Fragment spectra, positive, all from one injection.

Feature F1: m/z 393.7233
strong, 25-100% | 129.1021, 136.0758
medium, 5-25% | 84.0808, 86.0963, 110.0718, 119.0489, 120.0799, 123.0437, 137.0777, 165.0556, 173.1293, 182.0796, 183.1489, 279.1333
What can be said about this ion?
Fragments with one fitting formula: 136.0758 C8H10NO+, 120.0799 C8H10N+, 86.0963 C5H12N+, 84.0808 C5H10N+. Often a marker: 136.0758 (tyrosine immonium), 120.0799 (phenylalanine immonium), 86.0963 (leucine or isoleucine immonium); isomers are possible. No formula scored well. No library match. Observed at 2.4 min.

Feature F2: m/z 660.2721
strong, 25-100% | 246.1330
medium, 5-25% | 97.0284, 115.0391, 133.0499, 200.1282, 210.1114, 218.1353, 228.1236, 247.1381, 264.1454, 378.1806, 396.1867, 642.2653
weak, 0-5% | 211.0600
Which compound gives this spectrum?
Fragments with one fitting formula: 115.0391 C5H7O3+, 97.0284 C5H5O2+. No formula scored well. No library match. Observed at 1.0 min.

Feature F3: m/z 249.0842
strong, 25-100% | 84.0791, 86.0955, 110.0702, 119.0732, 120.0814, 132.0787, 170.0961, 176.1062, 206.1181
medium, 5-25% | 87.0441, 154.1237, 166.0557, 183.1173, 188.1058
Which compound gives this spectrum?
Best ion formula, uncertain: C10H14N2NaO4+. This scan alone may not settle the call. Observed at 1.5 min.

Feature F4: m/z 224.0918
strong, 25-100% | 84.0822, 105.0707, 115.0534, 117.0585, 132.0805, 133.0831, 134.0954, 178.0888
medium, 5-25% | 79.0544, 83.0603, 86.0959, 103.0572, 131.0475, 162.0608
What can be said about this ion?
Likely formula C11H13NO4 ([M+H]+, ion C11H14NO4+). Observed at 1.2 min.

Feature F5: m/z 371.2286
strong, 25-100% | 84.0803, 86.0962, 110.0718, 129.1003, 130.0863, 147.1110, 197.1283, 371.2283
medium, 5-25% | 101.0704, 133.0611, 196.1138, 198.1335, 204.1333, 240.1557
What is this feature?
The ion is C17H31N4O5+. This scan alone may not settle the call. Confidence 0.96. Observed at 1.6 min.
Fragment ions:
m/z 84.0803 C5H10N+
m/z 86.0962 C5H12N+
m/z 101.0704 C4H9N2O+
m/z 110.0718 C5H8N3+
m/z 130.0863 C6H12NO2+
m/z 133.0611 C4H9N2O3+
m/z 197.1283 C10H17N2O2+
m/z 204.1333 C8H18N3O3+
m/z 240.1557 C8H22N3O5+
m/z 371.2283 C17H31N4O5+ precursor

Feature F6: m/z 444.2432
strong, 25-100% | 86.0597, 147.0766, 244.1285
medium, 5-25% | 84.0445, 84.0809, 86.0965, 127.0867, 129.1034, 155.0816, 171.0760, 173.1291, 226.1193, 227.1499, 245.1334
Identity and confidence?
Best ion formula, uncertain: C19H34N5O7+. Confidence 0.68. Observed at 2.2 min.
Fragment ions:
m/z 84.0445 C4H6NO+
m/z 84.0809 C5H10N+
m/z 86.0597 C4H8NO+
m/z 86.0965 C5H12N+
m/z 127.0867 C6H11N2O+
m/z 147.0766 C5H11N2O3+
m/z 155.0816 C7H11N2O2+
m/z 171.0760 C7H11N2O3+
m/z 173.1291 C8H17N2O2+
m/z 227.1499 C10H19N4O2+
m/z 244.1285 C10H18N3O4+

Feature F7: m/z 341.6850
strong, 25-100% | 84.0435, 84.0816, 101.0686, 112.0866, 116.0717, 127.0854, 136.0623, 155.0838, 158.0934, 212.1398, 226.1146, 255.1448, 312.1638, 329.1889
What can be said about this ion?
Fragments with one fitting formula: 84.0816 C5H10N+, 84.0435 C4H6NO+. Often a marker: 84.0816 (lysine or pipecolate immonium), 84.0435 (glutamate or glutamine fragment); isomers are possible. No formula scored well. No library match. Observed at 1.0 min.

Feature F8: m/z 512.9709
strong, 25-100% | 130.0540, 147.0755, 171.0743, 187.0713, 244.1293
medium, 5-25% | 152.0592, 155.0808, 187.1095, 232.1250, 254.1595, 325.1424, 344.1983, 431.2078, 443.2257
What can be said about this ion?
Fragments with one fitting formula: 147.0755 C5H11N2O3+. No formula scored well. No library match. Observed at 2.2 min.

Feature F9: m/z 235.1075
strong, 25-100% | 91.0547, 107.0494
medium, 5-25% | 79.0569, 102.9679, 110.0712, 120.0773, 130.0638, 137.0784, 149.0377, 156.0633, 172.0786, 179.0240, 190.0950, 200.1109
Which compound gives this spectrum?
Likely formula C12H14N2O3 ([M+H]+, ion C12H15N2O3+). Observed at 1.6 min.

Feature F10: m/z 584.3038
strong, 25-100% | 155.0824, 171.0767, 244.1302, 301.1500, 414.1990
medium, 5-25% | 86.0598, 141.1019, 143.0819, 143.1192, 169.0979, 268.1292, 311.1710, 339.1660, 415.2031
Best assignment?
Best ion formula, uncertain: C25H42N7O9+. Confidence 0.64. Observed at 2.3 min.
Fragment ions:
m/z 86.0598 C4H8NO+
m/z 141.1019 C7H13N2O+
m/z 143.0819 C6H11N2O2+
m/z 169.0979 C8H13N2O2+
m/z 171.0767 C7H11N2O3+

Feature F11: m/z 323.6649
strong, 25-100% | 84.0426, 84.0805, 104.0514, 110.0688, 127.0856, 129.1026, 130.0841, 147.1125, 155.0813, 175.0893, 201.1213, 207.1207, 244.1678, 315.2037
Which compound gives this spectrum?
Fragments with one fitting formula: 84.0805 C5H10N+. Often a marker: 84.0805 (lysine or pipecolate immonium); isomers are possible. No formula scored well. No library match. Observed at 1.2 min.

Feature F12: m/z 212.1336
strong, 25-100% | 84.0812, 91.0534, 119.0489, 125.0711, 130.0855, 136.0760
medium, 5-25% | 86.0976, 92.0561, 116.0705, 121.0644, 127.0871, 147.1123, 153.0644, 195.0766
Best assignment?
No formula scored well. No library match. Observed at 1.1 min.

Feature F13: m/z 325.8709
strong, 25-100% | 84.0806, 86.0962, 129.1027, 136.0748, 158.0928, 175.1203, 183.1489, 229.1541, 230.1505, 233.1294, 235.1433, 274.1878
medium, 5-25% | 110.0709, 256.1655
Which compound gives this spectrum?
Fragments with one fitting formula: 110.0709 C5H8N3+, 86.0962 C5H12N+, 84.0806 C5H10N+. Often a marker: 110.0709 (histidine immonium), 86.0962 (leucine or isoleucine immonium), 84.0806 (lysine or pipecolate immonium); isomers are possible. No formula scored well. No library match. Observed at 2.4 min.

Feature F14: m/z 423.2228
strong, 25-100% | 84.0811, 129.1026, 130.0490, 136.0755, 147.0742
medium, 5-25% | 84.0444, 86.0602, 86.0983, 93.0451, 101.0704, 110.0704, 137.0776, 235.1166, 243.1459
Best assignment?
Likely formula C20H30N4O6 ([M+H]+, ion C20H31N4O6+). This scan alone may not settle the call. Confidence 0.70. Observed at 2.2 min.
Fragment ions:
m/z 84.0444 C4H6NO+
m/z 84.0811 C5H10N+
m/z 86.0602 C4H8NO+
m/z 93.0451 C5H5N2+
m/z 101.0704 C4H9N2O+
m/z 110.0704 C5H8N3+
m/z 129.1026 C6H13N2O+
m/z 130.0490 C5H8NO3+
m/z 136.0755 C8H10NO+
m/z 235.1166 C10H19O6+
Chance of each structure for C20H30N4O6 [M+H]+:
Tyr-Ile-Gln, CCC(C)C(NC(=O)C(N)Cc1ccc(O)cc1)C(=O)NC(CCC(N)=O)C(=O)O 11%
Tyr-Leu-Gln, CC(C)CC(NC(=O)C(N)Cc1ccc(O)cc1)C(=O)NC(CCC(N)=O)C(=O)O 10%
Ile-Tyr-Gln, CCC(C)C(N)C(=O)NC(Cc1ccc(O)cc1)C(=O)NC(CCC(N)=O)C(=O)O 5%
Leu-Tyr-Gln, CC(C)CC(N)C(=O)NC(Cc1ccc(O)cc1)C(=O)NC(CCC(N)=O)C(=O)O 3%
other 71%

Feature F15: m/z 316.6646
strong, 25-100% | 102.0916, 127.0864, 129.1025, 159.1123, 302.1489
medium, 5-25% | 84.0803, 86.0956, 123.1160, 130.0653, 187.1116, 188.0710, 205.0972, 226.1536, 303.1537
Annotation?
Fragments with one fitting formula: 102.0916 C5H12NO+, 86.0956 C5H12N+, 84.0803 C5H10N+. Often a marker: 84.0803 (lysine or pipecolate immonium); isomers are possible. No formula scored well. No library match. Observed at 2.4 min.

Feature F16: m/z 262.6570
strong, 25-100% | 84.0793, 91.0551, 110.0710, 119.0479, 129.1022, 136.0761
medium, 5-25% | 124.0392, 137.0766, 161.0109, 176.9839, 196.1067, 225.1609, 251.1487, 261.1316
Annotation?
No formula scored well. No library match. Observed at 1.6 min.

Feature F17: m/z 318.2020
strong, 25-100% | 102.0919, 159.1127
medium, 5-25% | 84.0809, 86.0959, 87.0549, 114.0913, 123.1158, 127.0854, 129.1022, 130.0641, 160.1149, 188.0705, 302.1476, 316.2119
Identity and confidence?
Best ion formula, uncertain: C14H28N3O5+. Confidence 0.73. Observed at 2.4 min.
Fragment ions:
m/z 84.0809 C5H10N+
m/z 86.0959 C5H12N+
m/z 87.0549 C3H7N2O+
m/z 102.0919 C5H12NO+
m/z 114.0913 C6H12NO+
m/z 123.1158 C9H15+
m/z 127.0854 C6H11N2O+
m/z 129.1022 C6H13N2O+
m/z 130.0641 C9H8N+
m/z 159.1127 C7H15N2O2+

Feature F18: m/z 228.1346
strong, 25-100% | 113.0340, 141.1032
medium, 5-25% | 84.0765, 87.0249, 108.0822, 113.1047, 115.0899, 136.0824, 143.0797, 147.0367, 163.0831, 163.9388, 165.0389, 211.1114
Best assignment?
The ion is C10H18N3O3+. This scan alone may not settle the call. Observed at 1.7 min.

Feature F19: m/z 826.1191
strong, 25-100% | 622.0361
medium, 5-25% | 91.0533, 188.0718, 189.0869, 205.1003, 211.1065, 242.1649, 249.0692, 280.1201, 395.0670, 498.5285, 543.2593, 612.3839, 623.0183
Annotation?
Fragments with one fitting formula: 91.0533 C7H7+. No formula scored well. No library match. Observed at 2.1 min.

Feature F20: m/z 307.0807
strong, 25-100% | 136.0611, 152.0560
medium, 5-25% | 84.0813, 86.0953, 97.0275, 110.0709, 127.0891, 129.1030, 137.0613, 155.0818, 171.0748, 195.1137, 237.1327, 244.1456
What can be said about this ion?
Fragments with one fitting formula: 129.1030 C6H13N2O+, 110.0709 C5H8N3+, 84.0813 C5H10N+. No formula scored well. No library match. Observed at 1.2 min.

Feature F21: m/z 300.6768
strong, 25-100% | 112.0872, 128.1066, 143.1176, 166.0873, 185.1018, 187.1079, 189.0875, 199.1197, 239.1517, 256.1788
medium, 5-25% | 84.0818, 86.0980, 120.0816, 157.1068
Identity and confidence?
No formula scored well. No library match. Observed at 1.1 min.

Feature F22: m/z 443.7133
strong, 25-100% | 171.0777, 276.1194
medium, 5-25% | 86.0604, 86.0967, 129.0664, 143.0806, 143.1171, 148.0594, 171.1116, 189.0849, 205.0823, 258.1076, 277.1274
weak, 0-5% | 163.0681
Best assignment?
Fragments with one fitting formula: 143.0806 C6H11N2O2+, 86.0967 C5H12N+, 86.0604 C4H8NO+. No formula scored well. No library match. Observed at 1.8 min.

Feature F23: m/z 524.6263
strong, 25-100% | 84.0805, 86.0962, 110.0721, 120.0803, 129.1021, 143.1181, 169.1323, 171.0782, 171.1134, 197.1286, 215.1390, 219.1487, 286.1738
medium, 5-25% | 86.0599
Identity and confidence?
Fragments with one fitting formula: 143.1181 C7H15N2O+, 120.0803 C8H10N+, 86.0962 C5H12N+, 86.0599 C4H8NO+, 84.0805 C5H10N+. Often a marker: 120.0803 (phenylalanine immonium), 86.0962 (leucine or isoleucine immonium), 84.0805 (lysine or pipecolate immonium); isomers are possible. No formula scored well. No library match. Observed at 2.4 min.

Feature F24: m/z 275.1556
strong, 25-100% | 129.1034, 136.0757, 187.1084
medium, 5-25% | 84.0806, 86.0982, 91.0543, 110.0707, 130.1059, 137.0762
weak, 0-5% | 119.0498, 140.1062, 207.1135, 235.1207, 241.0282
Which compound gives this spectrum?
Fragments with one fitting formula: 91.0543 C7H7+, 84.0806 C5H10N+. Often a marker: 84.0806 (lysine or pipecolate immonium); isomers are possible. No formula scored well. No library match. Observed at 1.1 min.

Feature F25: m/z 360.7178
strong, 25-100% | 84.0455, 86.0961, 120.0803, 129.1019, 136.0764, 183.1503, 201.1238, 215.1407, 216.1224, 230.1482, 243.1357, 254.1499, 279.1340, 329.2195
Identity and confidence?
Fragments with one fitting formula: 136.0764 C8H10NO+, 120.0803 C8H10N+, 86.0961 C5H12N+. Often a marker: 136.0764 (tyrosine immonium), 120.0803 (phenylalanine immonium); isomers are possible. No formula scored well. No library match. Observed at 2.4 min.

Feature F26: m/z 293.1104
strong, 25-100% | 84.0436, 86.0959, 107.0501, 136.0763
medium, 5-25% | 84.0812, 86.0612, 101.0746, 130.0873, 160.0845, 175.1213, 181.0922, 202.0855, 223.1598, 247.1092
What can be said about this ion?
Fragments with one fitting formula: 136.0763 C8H10NO+, 86.0959 C5H12N+, 84.0812 C5H10N+, 84.0436 C4H6NO+. Often a marker: 136.0763 (tyrosine immonium), 86.0959 (leucine or isoleucine immonium), 84.0812 (lysine or pipecolate immonium); isomers are possible. No formula scored well. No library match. Observed at 1.5 min.

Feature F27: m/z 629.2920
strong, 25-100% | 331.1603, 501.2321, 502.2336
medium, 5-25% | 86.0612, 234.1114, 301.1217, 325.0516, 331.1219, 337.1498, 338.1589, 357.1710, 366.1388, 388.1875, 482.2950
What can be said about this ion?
Ranked ion formulas (unconfirmed): C29H45N2O13+ 0.12. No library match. Observed at 1.2 min.

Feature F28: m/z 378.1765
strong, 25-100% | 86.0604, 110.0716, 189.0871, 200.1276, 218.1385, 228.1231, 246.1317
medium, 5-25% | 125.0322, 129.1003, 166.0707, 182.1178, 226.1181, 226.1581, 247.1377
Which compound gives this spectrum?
Best ion formula, uncertain: C16H28NO9+. This scan alone may not settle the call. Observed at 1.0 min.

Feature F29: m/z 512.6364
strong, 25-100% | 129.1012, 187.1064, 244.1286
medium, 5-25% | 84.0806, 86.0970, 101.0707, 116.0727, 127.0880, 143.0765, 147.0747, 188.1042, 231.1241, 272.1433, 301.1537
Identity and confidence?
Fragments with one fitting formula: 101.0707 C4H9N2O+, 86.0970 C5H12N+, 84.0806 C5H10N+. Often a marker: 84.0806 (lysine or pipecolate immonium); isomers are possible. No formula scored well. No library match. Observed at 2.2 min.

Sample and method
Source: Cutibacterium acnes
Mass spectrometer: maXis
Study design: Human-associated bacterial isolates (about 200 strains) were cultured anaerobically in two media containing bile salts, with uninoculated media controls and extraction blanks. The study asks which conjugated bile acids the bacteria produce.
This injection: medium: fecal culture medium with bile salts; method: polar C18 reverse phase, positive ESI, maXis Q-ToF; strain: Propionibacterium acnes HL078PA1; time: 72 h anaerobic incubation; extract: methanol; material: bacterial culture
Dataset: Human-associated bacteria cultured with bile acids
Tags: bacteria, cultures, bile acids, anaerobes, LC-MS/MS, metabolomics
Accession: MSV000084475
